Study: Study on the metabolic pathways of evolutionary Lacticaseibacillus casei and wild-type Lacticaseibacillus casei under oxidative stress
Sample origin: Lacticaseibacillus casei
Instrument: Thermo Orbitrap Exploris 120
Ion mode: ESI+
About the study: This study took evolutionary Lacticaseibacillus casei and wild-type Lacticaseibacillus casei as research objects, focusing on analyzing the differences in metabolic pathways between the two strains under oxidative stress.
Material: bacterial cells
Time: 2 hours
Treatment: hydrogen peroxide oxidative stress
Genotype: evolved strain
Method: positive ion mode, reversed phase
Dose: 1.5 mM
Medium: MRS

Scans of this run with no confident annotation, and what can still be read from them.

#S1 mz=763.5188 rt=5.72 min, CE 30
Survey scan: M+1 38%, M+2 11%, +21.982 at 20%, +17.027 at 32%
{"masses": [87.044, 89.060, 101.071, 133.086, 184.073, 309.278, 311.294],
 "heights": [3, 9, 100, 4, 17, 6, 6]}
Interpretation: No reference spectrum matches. No confident formula. By mass alone: 101.071 C4H9N2O+, 89.060 C4H9O2+.

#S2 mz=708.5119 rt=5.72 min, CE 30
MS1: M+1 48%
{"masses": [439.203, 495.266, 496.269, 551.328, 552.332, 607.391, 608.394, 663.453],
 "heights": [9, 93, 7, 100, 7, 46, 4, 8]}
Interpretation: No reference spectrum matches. Ranked ion formulas (unconfirmed): C44H71NO4P+ (score 0.28, explains 83%).

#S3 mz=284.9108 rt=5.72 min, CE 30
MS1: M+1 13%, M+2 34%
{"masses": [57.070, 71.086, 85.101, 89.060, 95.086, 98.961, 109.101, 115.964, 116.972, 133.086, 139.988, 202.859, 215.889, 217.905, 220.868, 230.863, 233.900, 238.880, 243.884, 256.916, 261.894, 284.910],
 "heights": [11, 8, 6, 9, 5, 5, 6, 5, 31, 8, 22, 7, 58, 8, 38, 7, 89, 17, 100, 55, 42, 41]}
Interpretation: Likely inorganic or metal-containing ion. Confidence 0.80.

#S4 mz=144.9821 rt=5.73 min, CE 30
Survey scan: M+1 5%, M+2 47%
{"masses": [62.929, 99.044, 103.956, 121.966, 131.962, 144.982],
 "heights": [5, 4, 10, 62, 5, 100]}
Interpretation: Likely inorganic or metal-containing ion. Confidence 0.80.

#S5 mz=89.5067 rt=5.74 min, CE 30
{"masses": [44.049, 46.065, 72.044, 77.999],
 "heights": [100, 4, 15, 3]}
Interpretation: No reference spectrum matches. No confident formula. The spectrum may be mixed.

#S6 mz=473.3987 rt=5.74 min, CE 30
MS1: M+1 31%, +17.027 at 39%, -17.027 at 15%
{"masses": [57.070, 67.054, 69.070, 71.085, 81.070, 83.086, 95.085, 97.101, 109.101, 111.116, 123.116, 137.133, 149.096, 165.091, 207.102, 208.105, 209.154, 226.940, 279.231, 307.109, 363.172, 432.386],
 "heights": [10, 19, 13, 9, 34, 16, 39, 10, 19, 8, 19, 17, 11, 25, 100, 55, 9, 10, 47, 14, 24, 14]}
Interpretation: [M+H]+ of C31H52O3; probably alpha-TOCHOPHERYL ACETATE, CC(=O)Oc1c(C)c(C)c2c(c1C)CCC(C)(CCCC(C)CCCC(C)CCCC(C)C)O2 or a near isomer. Confidence 0.90.
Possible structures for C31H52O3 [M+H]+ (probability): alpha-TOCHOPHERYL ACETATE, CC(=O)Oc1c(C)c(C)c2c(c1C)CCC(C)(CCCC(C)CCCC(C)CCCC(C)C)O2 19%; CCCCCCCCCCCCCCCCC1(C)CCc2c(C)c(OC(C)=O)c(C)c(C)c2O1 7%; CC(=O)Oc1c(C)c(C)c2c(c1C)CCC(C)(CCCCC(C)CCCC(C)CCC(C)C)O2 5%; CCC1COc2c(C)c(C)c(OC(C)=O)c(C)c2C1CCC(C)CCCC(C)CCCC(C)C 3%; other 66%
Peaks: 57.070 C4H9+; 67.054 C5H7+; 69.070 C5H9+; 71.085 C5H11+; 81.070 C6H9+; 83.086 C6H11+; 95.085 C7H11+; 97.101 C7H13+; 109.101 C8H13+; 111.116 C8H15+; 123.116 C9H15+; 137.133 C10H17+; 149.096 C10H13O+; 165.091 C10H13O2+; 207.102 C12H15O3+; 209.154 C13H21O2+; 279.231 C18H31O2+

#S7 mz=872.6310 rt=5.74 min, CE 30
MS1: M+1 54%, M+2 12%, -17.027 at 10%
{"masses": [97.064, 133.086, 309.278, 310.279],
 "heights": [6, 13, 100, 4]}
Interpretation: Ion C44H90NO15+, likely [M+NH4]+ of C44H86O15; structure open. Confidence 0.90.
Possible structures for C44H86O15 [M+NH4]+ (probability): CCCCCCCCC=CCCCCCCCC(=O)OCCOCCOCCOCCOCCOCCOCCOCCOCCOCCOCCOCCOCCO (in silico) 20%; other 80%
Peaks: 133.086 C6H13O3+; 309.278 C20H37O2+

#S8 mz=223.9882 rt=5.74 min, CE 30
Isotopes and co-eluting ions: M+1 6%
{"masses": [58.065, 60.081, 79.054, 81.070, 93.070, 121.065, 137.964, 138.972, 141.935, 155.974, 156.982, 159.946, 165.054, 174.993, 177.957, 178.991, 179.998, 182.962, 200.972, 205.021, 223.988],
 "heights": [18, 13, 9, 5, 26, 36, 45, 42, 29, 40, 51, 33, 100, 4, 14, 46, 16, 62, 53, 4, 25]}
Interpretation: Reads as iron adduct ion (FeC7H8N2O3+). Confidence 0.87.
